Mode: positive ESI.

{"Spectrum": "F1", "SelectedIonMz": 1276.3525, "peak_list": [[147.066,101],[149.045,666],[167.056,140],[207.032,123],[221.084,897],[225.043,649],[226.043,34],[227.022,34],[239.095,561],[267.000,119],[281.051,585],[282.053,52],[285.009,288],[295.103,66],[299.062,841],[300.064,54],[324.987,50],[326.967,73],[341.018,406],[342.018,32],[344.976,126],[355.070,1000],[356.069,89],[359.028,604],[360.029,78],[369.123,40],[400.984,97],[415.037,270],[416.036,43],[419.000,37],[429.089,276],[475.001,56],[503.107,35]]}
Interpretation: Low-mass fragments fit 167.056 C6H7N4O2+, 147.066 C7H7N4+. No confident formula. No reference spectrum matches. Elutes at 20.2 min. Collision energy 30.

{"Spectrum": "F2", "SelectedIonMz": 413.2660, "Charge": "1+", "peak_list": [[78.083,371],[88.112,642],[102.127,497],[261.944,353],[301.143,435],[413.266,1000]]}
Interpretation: Best ion formula, uncertain: C24H38NaO4+. This scan alone may not settle the call. Much of the strong signal is not assigned to this ion. Elutes at 20.2 min. Collision energy 30.

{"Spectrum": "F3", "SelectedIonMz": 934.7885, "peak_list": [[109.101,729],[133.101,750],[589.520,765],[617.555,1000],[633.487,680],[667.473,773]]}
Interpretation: Best ion formula, uncertain: C60H104NO6+. This scan alone may not settle the call. Estimated probability 0.88. The spectrum may be mixed. Elutes at 20.2 min. Collision energy 30.
Assigned peaks: 633.487 = C42H65O4+; 589.520 = C41H67NO+•; 133.101 = C10H13+; 109.101 = C8H13+

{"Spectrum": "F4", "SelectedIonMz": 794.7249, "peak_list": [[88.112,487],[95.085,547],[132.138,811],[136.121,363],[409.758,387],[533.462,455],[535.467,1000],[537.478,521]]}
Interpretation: Best ion formula, uncertain: C49H96NO6+. This scan alone may not settle the call. Elutes at 20.3 min. Collision energy 30.

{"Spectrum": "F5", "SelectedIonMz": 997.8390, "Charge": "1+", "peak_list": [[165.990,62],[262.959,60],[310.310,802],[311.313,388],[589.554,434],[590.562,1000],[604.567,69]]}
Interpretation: [M+H]+ of C59H114NO8P; a weak lead is CCCCCC=CCC=CCCCCCCCC(=O)OC(COCCCCCCCCCCCCCCCCCC)COP(=O)(O)OCCNC(=O)CCCCCCCCCCCCCCCCC or something close to it. The selected precursor is its M+1 isotope peak. Estimated probability 0.51. Elutes at 20.3 min. Collision energy 30.

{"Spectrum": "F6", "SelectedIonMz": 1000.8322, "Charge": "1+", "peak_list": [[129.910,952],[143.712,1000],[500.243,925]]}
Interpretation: Best ion formula, uncertain: C65H110NO6+. This scan alone may not settle the call. Much of the strong signal is not assigned to this ion. Elutes at 20.3 min. Collision energy 30.

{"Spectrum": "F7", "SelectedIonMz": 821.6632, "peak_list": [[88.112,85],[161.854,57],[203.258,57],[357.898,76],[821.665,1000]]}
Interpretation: Composition C51H90NaO6+; not identified further. Another ion of the same compound would help confirm this. Elutes at 20.3 min. Collision energy 30.

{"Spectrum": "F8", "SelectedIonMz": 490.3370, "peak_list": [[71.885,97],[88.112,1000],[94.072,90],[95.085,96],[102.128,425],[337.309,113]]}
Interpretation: Tentative formulas, best first: C25H48NO8+ (79% of fragment height). Under C25H48NO8+: peaks explained: 337.309 C22H41O2+, 95.085 C7H11+. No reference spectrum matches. Elutes at 20.3 min. Collision energy 30.

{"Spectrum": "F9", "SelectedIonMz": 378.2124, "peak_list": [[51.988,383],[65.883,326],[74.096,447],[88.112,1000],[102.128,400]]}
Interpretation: Best ion formula, uncertain: C17H32NO8+. The call may need more than this one scan. Estimated probability 0.75. Elutes at 20.3 min. Collision energy 30.

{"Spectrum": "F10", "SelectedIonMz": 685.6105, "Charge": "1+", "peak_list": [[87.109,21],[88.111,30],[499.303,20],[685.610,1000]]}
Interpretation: Composition C43H82NaO4+; not identified further. Another ion of the same compound would help confirm this. Elutes at 20.3 min. Collision energy 30.

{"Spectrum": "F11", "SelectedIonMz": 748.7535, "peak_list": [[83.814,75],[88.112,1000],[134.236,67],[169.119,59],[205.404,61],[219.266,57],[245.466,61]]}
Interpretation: Best ion formula, uncertain: C49H98NO3+. This scan alone may not settle the call. Estimated probability 0.81. Elutes at 20.3 min. Collision energy 30.
Assigned peaks: 88.112 = C5H14N+

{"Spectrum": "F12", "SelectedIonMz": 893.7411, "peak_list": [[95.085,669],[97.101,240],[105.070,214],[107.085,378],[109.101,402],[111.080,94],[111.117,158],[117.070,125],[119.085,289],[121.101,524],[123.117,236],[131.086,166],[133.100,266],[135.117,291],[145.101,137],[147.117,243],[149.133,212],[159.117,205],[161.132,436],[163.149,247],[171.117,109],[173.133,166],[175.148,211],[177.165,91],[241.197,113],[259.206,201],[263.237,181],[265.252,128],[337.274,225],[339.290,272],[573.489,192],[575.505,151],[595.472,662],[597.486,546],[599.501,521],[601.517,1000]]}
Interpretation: Best ion formula, uncertain: C57H98NO6+. The spectrum may be mixed. Elutes at 20.3 min. Collision energy 30.

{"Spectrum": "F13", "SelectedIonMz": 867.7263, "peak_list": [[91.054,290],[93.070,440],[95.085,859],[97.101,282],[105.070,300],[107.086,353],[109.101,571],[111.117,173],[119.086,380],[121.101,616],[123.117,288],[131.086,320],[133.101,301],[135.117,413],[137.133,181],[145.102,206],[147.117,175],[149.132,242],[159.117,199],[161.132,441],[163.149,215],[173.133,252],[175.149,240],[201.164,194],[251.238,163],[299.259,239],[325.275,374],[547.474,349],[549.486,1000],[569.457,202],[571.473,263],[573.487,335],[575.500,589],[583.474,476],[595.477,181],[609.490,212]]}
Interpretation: Composition C55H96NO6+; not identified further. The selected precursor is its M+1 isotope peak. Estimated probability 0.92. Elutes at 20.3 min. Collision energy 30.

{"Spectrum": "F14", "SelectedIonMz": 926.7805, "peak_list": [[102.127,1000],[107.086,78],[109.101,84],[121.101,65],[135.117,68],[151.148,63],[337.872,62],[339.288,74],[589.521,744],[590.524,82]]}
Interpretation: Best ion formula, uncertain: C56H105NNaO7+. Another ion of the same compound would help confirm this. Estimated probability 0.83. The spectrum may be mixed. Elutes at 20.4 min. Collision energy 30.
Assigned peaks: 339.288 = C21H39O3+; 151.148 = C11H19+; 135.117 = C10H15+; 121.101 = C9H13+; 109.101 = C8H13+; 107.086 = C8H11+; 102.127 = C6H16N+

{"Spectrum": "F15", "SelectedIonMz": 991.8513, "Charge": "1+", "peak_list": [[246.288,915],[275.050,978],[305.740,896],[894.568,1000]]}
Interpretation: Best ion formula, uncertain: C64H112NO6+. The selected precursor is its M+1 isotope peak. Elutes at 20.4 min. Collision energy 30.

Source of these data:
Instrument: Thermo Orbitrap ID-X Tribrid
Method: positive mode lipidomics, C18
Run type: pooled QC
Sample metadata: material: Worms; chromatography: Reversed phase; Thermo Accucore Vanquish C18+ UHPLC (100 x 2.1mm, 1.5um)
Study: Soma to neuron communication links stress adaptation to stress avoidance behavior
